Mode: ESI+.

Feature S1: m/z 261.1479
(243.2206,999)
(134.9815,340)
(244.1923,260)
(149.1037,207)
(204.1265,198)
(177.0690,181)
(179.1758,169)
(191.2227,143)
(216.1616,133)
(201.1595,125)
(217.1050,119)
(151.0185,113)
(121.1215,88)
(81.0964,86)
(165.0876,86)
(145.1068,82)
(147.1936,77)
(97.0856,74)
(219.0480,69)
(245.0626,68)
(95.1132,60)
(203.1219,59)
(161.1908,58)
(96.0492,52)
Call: Ion formula probably C16H21O3+. This scan alone may not settle the call. Some main peaks are unassigned, so the spectrum may be mixed. RT 32.3 min.

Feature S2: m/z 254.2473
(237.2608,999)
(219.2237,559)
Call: The ion is C16H32NO+. This scan alone may not settle the call. Some main peaks are unassigned, so the spectrum may be mixed. RT 32.3 min.

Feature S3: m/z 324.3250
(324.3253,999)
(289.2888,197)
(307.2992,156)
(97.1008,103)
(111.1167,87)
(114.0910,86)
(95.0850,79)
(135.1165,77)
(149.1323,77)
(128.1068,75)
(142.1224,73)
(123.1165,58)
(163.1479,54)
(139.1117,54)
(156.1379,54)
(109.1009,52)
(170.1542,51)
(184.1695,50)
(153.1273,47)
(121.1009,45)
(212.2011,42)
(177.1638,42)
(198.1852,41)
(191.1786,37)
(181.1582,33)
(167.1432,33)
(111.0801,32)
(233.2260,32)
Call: Likely formula C21H41NO ([M+H]+, ion C21H42NO+). Class: Fatty Acyls. Confidence 0.94. RT 32.3 min.
Fragment ions: m/z 324.3253 precursor; m/z 307.2992 C21H39O+ (NH3 lost); m/z 289.2888 C21H37+ (H2O + NH3 lost); m/z 212.2011 C13H26NO+ (C8H16 lost); m/z 198.1852 C12H24NO+ (C9H18 lost); m/z 184.1695 C11H22NO+ (C10H20 lost); m/z 181.1582 C12H21O+ (C9H21N lost); m/z 177.1638 C13H21+ (C8H21NO lost); m/z 170.1542 C10H20NO+ (C11H22 lost); m/z 167.1432 C11H19O+ (C10H23N lost); m/z 163.1479 C12H19+ (C9H23NO lost); m/z 156.1379 C9H18NO+ (C12H24 lost); m/z 153.1273 C10H17O+ (C11H25N lost); m/z 149.1323 C11H17+ (C10H25NO lost); m/z 142.1224 C8H16NO+ (C13H26 lost); m/z 139.1117 C9H15O+ (C12H27N lost); m/z 135.1165 C10H15+ (C11H27NO lost); m/z 128.1068 C7H14NO+ (C14H28 lost); m/z 123.1165 C9H15+; m/z 121.1009 C9H13+; m/z 114.0910 C6H12NO+; m/z 111.1167 C8H15+; m/z 111.0801 C7H11O+; m/z 109.1009 C8H13+; m/z 97.1008 C7H13+; m/z 95.0850 C7H11+

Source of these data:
Sample origin: Homo sapiens
Acquired on: LTQ Orbitrap Velos
Material: Calu-3 2B4 cells
Treatment: MERS-CoV delta4b mutant infection
Method: lipidomics, positive mode
Time: 3 hours
Title: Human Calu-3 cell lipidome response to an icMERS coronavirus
